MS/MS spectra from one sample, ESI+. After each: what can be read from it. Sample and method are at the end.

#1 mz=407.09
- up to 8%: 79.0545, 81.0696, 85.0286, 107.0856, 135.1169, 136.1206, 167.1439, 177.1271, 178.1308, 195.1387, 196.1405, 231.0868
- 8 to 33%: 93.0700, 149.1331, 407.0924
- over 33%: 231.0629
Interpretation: By mass alone: 107.0856 C8H11+, 93.0700 C7H9+, 79.0545 C6H7+. It comes off at 520 s.

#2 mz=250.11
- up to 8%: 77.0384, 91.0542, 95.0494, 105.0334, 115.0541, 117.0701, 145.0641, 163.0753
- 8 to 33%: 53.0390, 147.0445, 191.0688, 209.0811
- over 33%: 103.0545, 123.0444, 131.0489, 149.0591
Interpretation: By mass alone: 117.0701 C9H9+, 103.0545 C8H7+, 91.0542 C7H7+, 53.0390 C4H5+. It comes off at 509 s.

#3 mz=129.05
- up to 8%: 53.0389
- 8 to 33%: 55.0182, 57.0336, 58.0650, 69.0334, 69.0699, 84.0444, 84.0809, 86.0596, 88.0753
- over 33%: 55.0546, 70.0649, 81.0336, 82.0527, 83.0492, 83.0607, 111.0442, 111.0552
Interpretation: By mass alone: 83.0607 C4H7N2+, 69.0699 C5H9+, 55.0546 C4H7+, 53.0389 C4H5+. It comes off at 590 s.

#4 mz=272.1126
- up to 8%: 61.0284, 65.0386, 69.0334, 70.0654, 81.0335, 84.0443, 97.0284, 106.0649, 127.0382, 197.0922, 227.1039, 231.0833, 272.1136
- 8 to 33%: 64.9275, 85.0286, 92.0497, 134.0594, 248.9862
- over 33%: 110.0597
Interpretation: By mass alone: 110.0597 C6H8NO+, 97.0284 C5H5O2+, 92.0497 C6H6N+, 85.0286 C4H5O2+, 69.0334 C4H5O+, 65.0386 C5H5+. It comes off at 493 s.

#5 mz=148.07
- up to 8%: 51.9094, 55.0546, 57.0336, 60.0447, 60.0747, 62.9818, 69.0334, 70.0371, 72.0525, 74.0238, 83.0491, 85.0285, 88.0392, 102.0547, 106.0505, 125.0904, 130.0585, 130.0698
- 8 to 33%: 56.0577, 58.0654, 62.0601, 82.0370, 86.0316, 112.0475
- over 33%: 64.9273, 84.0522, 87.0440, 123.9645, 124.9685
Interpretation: By mass alone: 102.0547 C4H8NO2+, 88.0392 C3H6NO2+, 62.0601 C2H8NO+. It comes off at 595 s.

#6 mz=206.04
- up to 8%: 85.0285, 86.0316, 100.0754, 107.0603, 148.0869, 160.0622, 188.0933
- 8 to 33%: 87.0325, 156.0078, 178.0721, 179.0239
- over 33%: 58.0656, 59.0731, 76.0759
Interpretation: Not annotated. It comes off at 582 s.

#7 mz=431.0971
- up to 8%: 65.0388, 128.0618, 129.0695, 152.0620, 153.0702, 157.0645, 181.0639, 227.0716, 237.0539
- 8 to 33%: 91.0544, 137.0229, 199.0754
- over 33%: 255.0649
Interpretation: By mass alone: 153.0702 C12H9+, 137.0229 C7H5O3+, 91.0544 C7H7+. It comes off at 483 s.

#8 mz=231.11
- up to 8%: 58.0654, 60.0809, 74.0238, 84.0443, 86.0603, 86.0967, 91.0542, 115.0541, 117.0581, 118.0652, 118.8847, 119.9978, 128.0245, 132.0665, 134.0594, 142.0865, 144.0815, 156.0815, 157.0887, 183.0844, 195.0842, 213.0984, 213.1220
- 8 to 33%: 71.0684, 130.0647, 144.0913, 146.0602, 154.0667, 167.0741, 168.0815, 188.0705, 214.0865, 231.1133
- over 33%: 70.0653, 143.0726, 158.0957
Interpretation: By mass alone: 118.0652 C8H8N+, 74.0238 C2H4NO2+, 70.0653 C4H8N+, 58.0654 C3H8N+. Often a marker: 70.0653 (proline immonium); isomers are possible. It comes off at 507 s.

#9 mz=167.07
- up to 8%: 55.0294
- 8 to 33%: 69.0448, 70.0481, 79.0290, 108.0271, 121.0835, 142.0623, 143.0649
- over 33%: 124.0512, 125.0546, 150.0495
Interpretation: No confident match or formula. It comes off at 534 s.

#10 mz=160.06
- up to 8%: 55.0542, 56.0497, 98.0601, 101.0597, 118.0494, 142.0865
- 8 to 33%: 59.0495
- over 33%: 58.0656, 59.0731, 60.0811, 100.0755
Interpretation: By mass alone: 100.0755 C5H10NO+, 60.0811 C3H10N+, 59.0495 C3H7O+, 58.0656 C3H8N+, 55.0542 C4H7+. It comes off at 498 s.

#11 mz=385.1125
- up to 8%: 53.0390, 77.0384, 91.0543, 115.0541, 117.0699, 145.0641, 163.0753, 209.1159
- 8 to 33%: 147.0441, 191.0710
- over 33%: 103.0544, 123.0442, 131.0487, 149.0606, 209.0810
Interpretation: By mass alone: 131.0487 C9H7O+, 123.0442 C7H7O2+, 117.0699 C9H9+, 103.0544 C8H7+, 53.0390 C4H5+. It comes off at 506 s.

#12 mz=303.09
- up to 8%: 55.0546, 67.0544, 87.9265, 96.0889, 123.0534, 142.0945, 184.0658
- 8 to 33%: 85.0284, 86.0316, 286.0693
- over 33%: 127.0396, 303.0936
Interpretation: By mass alone: 127.0396 C6H7O3+, 85.0284 C4H5O2+. It comes off at 511 s.

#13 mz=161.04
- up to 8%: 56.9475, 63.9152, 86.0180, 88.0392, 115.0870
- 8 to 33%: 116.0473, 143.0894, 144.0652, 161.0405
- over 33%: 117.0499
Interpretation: Ion formula C7H7NNaO2+; adduct and structure open. What was isolated is the M+1 isotope of that ion. It comes off at 608 s.

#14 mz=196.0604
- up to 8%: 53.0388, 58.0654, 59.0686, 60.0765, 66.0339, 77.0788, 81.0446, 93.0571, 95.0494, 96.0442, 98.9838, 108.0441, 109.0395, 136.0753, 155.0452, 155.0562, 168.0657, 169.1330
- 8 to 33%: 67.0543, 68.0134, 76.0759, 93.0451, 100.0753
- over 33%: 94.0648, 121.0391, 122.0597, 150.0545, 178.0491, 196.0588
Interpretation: By mass alone: 122.0597 C7H8NO+, 94.0648 C6H8N+, 93.0451 C5H5N2+, 68.0134 C3H2NO+, 67.0543 C5H7+, 58.0654 C3H8N+. It comes off at 586 s.

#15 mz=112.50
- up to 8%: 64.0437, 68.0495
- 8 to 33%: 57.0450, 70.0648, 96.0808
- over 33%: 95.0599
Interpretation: No annotation. It comes off at 535 s.

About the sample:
Sample origin: Homo sapiens
Acquired on: Q Exactive
Study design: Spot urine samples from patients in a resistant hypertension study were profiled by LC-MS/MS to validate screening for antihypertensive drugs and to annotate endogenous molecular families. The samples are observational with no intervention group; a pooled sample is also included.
Smoking: NonSmoker
Method: pHILIC, Q Exactive, positive mode MS/MS
Clinical group: resistant hypertension patients
Material: urine
Extract: chloroform/methanol/water (1:3:1)
Dataset: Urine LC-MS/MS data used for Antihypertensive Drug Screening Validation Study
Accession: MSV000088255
